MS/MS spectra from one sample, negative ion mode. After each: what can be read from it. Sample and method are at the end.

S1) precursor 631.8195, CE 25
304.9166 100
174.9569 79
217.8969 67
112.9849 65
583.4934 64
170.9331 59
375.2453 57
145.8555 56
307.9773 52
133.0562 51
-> Reads as inorganic or metal-containing ion. Elutes at 1372 s.

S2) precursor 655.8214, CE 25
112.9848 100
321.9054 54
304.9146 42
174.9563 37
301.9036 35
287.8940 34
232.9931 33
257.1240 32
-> Reads as inorganic or metal-containing ion. Elutes at 1381 s.

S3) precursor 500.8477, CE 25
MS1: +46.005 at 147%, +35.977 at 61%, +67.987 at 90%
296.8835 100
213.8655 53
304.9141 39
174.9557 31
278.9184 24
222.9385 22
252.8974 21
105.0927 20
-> Reads as inorganic or metal-containing ion. Elutes at 1381 s.

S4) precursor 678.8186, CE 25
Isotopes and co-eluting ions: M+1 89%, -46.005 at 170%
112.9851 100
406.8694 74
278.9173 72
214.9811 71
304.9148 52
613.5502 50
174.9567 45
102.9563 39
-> Reads as inorganic or metal-containing ion. Elutes at 1384 s.

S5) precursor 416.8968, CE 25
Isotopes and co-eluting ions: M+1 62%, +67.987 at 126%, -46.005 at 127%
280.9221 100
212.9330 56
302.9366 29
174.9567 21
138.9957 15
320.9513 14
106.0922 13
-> Reads as inorganic or metal-containing ion. Elutes at 1393 s.

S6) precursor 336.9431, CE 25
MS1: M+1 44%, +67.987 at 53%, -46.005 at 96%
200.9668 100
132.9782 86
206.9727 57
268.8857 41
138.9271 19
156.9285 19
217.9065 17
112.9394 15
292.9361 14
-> Reads as inorganic or metal-containing ion. Elutes at 1419 s.

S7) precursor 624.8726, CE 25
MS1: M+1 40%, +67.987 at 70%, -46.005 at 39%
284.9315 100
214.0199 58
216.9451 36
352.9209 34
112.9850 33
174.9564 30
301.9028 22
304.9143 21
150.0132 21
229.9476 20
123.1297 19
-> Reads as inorganic or metal-containing ion. Elutes at 1422 s.

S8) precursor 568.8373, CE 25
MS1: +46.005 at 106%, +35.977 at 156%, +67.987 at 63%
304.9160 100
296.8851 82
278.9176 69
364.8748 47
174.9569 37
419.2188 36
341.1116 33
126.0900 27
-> Reads as inorganic or metal-containing ion. Elutes at 1424 s.

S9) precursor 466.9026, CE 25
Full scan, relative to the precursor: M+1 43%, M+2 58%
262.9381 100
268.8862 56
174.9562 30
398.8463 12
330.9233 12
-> Reads as inorganic or metal-containing ion. Elutes at 1425 s.

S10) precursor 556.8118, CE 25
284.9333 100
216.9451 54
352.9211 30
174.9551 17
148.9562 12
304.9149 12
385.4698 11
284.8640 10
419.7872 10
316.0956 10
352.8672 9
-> Reads as inorganic or metal-containing ion. The spectrum may be mixed. Elutes at 1434 s.

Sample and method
Organism: Homo sapiens
MS platform: ABI Sciex 6600 TripleTOF
Study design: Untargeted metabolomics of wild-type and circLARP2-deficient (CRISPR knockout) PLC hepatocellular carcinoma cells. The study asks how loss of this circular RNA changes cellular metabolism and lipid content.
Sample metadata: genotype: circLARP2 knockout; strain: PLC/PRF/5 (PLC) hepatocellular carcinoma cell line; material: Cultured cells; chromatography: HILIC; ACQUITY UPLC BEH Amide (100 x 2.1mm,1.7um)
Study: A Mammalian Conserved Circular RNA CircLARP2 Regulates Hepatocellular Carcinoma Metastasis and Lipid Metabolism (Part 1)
